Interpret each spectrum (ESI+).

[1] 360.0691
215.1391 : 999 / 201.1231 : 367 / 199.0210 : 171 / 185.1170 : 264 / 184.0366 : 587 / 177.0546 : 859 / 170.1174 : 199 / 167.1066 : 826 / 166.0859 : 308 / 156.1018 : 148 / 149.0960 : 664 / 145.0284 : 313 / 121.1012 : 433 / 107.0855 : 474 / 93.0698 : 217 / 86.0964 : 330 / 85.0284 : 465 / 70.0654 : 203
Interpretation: Neutral losses: C6H8O6 to 184.0366. C15H15NNaO8+; most likely C15H15NO8 as [M+Na]+. No structure assigned. Confidence 0.81. Retention time: 145 s.

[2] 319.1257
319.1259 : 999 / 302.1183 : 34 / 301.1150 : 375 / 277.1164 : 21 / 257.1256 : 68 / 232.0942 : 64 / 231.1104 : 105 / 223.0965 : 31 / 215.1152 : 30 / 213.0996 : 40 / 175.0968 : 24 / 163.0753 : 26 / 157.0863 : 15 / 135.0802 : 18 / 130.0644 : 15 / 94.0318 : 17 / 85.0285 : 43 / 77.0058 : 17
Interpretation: Neutral losses: H2O to 301.1150. C14H20N2NaO5+; most likely C14H20N2O5 as [M+Na]+. No structure assigned. Confidence 0.85. Retention time: 146 s.
Structure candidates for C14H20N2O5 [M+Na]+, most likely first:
- CC(=O)NC(CCCCn1c(C=O)ccc1CO)C(=O)O (in silico): 13%
- CC=CC1CC(C(=O)O)N2C(=O)CC(O)C(NC(C)=O)C12: 10%
- other: 77%

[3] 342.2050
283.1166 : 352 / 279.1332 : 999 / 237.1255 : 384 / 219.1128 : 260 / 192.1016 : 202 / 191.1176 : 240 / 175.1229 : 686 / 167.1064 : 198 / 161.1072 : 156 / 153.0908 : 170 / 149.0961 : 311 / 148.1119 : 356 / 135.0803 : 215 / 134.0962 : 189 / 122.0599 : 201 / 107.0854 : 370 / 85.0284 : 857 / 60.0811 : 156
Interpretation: Fragments with one fitting formula: 148.1119 C10H14N+, 107.0854 C8H11+, 85.0284 C4H5O2+. Often a marker: 85.0284 (the acylcarnitine marker); isomers are possible. Formula: undetermined. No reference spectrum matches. Retention time: 146 s.

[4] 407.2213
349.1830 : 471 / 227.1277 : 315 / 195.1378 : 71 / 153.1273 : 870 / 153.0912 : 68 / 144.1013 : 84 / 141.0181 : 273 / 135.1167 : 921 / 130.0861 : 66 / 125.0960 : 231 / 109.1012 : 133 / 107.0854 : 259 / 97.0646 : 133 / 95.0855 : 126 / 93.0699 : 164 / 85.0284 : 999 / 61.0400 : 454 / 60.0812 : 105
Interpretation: C18H35N2O6S+; most likely C18H34N2O6S as [M+H]+. No structure assigned. A better scan would help confirm this. Confidence 0.77. Retention time: 146 s.
Structure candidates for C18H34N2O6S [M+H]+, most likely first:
- CCCCCC(CC(=O)OC(CC(=O)[O-])C[N+](C)(C)C)SCC(N)C(=O)O (in silico): 13%
- other: 87%

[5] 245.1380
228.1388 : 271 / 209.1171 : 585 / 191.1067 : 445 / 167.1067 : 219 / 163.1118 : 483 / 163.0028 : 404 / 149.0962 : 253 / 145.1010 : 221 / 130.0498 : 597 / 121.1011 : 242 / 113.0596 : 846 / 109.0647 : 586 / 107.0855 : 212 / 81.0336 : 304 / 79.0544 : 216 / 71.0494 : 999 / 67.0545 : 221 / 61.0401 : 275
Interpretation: Neutral losses: 2 H2O to 209.1171, 3 H2O to 191.1067. C12H21O5+; most likely C12H20O5 as [M+H]+. No structure assigned. Confidence 0.89. Retention time: 147 s.

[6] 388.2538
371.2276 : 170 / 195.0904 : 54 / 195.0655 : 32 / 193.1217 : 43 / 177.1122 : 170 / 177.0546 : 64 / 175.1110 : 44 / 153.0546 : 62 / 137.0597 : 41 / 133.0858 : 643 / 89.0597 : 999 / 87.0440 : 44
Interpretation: Neutral losses: NH3 to 371.2276. [M+NH4]+ of C16H34O9, probably Octaethylene glycol, OCCOCCOCCOCCOCCOCCOCCOCCO. Class: Organooxygen compounds. Confidence 0.87. Retention time: 147 s.
Structure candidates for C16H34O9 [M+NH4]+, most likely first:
- Octaethylene glycol, OCCOCCOCCOCCOCCOCCOCCOCCO: 87%
- other: 13%

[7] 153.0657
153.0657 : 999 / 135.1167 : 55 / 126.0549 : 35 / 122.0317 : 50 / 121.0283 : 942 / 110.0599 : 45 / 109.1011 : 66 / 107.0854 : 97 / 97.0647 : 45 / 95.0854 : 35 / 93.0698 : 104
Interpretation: Composition C7H9N2O2+; not identified further. A better scan would help confirm this. Retention time: 147 s.

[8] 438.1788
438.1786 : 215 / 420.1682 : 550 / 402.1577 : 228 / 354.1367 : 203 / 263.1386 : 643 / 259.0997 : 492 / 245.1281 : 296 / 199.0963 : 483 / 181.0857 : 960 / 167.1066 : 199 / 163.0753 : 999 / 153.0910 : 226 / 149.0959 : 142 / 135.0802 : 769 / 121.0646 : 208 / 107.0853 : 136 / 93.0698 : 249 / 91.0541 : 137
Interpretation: Neutral losses: H2O to 420.1682, 2 H2O to 402.1577. Fragments with one fitting formula: 135.0802 C9H11O+, 121.0646 C8H9O+, 93.0698 C7H9+. Candidate ion formulas, none certain: C21H29ClN3O5+ (100% of fragment height); C20H29N3O6P+ (100% of fragment height). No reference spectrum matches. Retention time: 148 s.

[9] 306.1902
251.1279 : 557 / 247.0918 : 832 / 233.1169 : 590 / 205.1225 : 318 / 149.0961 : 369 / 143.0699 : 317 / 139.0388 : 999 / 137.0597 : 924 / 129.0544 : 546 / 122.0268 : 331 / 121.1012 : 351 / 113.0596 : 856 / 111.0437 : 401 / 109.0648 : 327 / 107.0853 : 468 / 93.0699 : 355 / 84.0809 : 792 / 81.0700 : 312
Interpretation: Fragments with one fitting formula: 129.0544 C6H9O3+, 113.0596 C6H9O2+, 84.0809 C5H10N+. Often a marker: 84.0809 (lysine or pipecolate immonium); isomers are possible. Formula: undetermined. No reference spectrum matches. Retention time: 148 s.

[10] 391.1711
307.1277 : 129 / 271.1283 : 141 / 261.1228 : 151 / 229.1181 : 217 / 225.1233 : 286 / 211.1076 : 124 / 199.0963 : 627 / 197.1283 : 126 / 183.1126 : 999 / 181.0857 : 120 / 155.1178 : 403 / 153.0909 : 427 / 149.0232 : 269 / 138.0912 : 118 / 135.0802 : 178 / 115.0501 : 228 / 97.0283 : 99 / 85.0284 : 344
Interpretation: Neutral losses: C6H10O5 to 229.1181, C6H12O6 to 211.1076. Fragments with one fitting formula: 155.1178 C8H15N2O+, 115.0501 C4H7N2O2+, 85.0284 C4H5O2+. Candidate ion formulas, none certain: C16H27N2O9+ (100% of fragment height). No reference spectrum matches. Retention time: 149 s.

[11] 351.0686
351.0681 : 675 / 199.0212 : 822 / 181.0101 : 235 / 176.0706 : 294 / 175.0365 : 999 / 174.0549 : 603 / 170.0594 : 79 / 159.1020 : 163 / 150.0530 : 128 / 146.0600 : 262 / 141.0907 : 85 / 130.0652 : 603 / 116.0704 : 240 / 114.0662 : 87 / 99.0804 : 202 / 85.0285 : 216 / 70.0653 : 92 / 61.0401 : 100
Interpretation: Neutral losses: C6H8O6 to 175.0365. Fragments with one fitting formula: 130.0652 C9H8N+, 116.0704 C5H10NO2+, 85.0285 C4H5O2+. Often a marker: 130.0652 (indole methylene); isomers are possible. Formula: undetermined. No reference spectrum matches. Retention time: 149 s.

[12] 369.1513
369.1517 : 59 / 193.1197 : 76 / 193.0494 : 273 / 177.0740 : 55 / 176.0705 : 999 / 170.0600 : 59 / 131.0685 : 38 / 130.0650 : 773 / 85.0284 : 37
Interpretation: C16H26NaO8+; most likely C16H26O8 as [M+Na]+. No structure assigned. Much of the strong signal is not assigned to this ion. Retention time: 149 s.

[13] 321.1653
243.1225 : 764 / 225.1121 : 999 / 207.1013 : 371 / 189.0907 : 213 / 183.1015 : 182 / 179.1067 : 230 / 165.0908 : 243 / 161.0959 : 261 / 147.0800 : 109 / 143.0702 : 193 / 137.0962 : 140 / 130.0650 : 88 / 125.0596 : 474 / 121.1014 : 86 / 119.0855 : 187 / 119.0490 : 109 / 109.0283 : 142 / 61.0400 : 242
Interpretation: Tentative composition C13H25N2O7+. Another ion of the same compound would help confirm this. Confidence 0.74. Retention time: 150 s.

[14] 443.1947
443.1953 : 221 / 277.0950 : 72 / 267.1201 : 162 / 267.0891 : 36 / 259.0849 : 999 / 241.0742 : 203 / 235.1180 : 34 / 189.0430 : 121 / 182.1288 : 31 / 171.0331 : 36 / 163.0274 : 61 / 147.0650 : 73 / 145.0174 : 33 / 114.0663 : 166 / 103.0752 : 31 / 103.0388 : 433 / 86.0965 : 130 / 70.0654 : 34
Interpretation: Fragments with one fitting formula: 114.0663 C4H8N3O+, 103.0388 C4H7O3+, 86.0965 C5H12N+. Formula: undetermined. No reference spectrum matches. Retention time: 150 s.

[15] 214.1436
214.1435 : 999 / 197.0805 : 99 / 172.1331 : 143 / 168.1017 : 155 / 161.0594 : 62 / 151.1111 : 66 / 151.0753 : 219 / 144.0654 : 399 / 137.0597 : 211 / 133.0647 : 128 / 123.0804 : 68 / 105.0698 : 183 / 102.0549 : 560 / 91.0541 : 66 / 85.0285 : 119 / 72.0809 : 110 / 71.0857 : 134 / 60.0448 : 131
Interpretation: Neutral losses: C2H2O to 172.1331, C2H6O to 168.1017, C3H9NO2 to 123.0804. Tentative composition C11H20NO3+. Confidence 0.82. Retention time: 151 s.

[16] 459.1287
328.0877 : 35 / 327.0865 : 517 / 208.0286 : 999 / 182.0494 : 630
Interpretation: Neutral losses: C5H8O4 to 327.0865. [M+H]+ of C16H22N6O8S, probably CSc1nc(NC(=O)NC(C(=O)O)C(C)O)c2ncn(C3OC(CO)C(O)C3O)c2n1. Class: Purine nucleosides. Confidence 0.74. Retention time: 151 s.
Structure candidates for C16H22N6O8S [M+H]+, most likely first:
- CSc1nc(NC(=O)NC(C(=O)O)C(C)O)c2ncn(C3OC(CO)C(O)C3O)c2n1: 74%
- other: 26%

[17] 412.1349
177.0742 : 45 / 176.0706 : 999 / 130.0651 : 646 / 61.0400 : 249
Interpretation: Fragments with one fitting formula: 130.0651 C9H8N+. Often a marker: 130.0651 (indole methylene); isomers are possible. Candidate ion formulas, none certain: C17H22N3O9+ (96% of fragment height). If right, neutral C17H21N3O9, [M+H]+. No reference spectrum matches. Retention time: 152 s.

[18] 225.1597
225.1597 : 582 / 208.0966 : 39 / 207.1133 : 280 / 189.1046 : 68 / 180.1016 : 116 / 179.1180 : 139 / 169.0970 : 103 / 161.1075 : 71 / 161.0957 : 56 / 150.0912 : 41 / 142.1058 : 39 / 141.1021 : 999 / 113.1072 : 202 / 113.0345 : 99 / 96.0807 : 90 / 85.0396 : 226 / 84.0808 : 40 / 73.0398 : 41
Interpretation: Neutral losses: C2H7N to 180.1016, C2H6O to 179.1180, C4H8 to 169.0970. C12H21N2O2+; most likely C12H20N2O2 as [M+H]+. No structure assigned. Confidence 0.78. Retention time: 152 s.

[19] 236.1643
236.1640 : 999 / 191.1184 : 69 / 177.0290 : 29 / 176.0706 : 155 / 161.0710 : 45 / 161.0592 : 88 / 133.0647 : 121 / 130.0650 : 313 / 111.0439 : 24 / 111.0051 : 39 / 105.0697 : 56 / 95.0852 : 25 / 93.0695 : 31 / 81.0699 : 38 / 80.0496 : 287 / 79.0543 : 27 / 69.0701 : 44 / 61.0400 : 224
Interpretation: Composition C14H22NO2+; not identified further. Retention time: 152 s.

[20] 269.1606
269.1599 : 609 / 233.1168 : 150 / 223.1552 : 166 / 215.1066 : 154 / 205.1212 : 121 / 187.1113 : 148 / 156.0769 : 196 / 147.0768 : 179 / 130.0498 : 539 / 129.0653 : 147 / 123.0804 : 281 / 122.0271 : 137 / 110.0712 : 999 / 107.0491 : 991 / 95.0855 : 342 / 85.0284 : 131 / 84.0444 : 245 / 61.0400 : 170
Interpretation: Neutral losses: CH2O2 to 223.1552. C12H21N4O3+; most likely C12H20N4O3 as [M+H]+. No structure assigned. Class: Carboxylic acids and derivatives. Confidence 0.89. Retention time: 152 s.

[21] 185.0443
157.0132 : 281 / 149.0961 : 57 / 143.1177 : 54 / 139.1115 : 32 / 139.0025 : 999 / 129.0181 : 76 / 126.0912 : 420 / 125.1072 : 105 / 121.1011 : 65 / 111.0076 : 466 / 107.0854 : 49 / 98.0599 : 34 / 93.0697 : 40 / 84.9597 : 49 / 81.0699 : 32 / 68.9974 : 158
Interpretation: Neutral losses: C2H4 to 157.0132, C2H6O to 139.0025. C8H9O5+; most likely C8H8O5 as [M+H]+. No structure assigned. Confidence 0.73. Retention time: 154 s.

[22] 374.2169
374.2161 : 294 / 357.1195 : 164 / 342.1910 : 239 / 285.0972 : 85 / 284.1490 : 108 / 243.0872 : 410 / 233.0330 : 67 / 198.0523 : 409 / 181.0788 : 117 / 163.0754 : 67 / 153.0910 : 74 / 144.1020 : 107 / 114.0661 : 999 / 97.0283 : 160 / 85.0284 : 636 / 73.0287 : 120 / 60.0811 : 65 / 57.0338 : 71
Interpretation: Neutral losses: CH4O to 342.1910. C18H32NO7+; most likely C18H31NO7 as [M+H]+. No structure assigned. A better scan would help confirm this. Confidence 0.74. Retention time: 155 s.

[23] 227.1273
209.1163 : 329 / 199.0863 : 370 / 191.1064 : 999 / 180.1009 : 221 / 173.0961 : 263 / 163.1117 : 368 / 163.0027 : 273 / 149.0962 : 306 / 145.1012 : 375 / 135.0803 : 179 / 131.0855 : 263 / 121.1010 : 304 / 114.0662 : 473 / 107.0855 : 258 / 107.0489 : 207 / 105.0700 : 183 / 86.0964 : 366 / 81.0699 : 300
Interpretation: Neutral losses: H2O to 209.1163, 2 H2O to 191.1064, CH2O2 + H2O to 163.1117, C6H10O4 to 81.0699. Fragments with one fitting formula: 163.1117 C11H15O+, 149.0962 C10H13O+, 86.0964 C5H12N+. Often a marker: 86.0964 (leucine or isoleucine immonium); isomers are possible. Formula: undetermined. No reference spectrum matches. Retention time: 155 s.

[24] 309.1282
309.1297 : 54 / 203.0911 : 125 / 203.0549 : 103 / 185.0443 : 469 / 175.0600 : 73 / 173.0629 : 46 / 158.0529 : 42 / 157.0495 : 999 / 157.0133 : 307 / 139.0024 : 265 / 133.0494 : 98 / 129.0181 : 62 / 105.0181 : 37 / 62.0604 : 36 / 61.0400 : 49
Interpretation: Fragments with one fitting formula: 157.0495 C7H9O4+, 133.0494 C5H9O4+. Formula: undetermined. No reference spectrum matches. Retention time: 156 s.

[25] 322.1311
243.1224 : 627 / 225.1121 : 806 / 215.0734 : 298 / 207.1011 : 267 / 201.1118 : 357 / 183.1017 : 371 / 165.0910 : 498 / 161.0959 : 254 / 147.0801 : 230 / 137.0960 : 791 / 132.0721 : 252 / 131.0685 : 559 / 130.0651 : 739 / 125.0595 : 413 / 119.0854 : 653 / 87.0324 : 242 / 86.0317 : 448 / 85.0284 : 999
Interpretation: C13H24NO6S+; most likely C13H23NO6S as [M+H]+. No structure assigned. Confidence 0.78. Retention time: 156 s.

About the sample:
Species: Homo sapiens
Mass spectrometer: Q Exactive
Material: urine
Method: C18 RP-UHPLC, positive mode, Q Exactive
Clinical group: type 1 diabetes, overweight
Study: IIN - Seed Urine Data
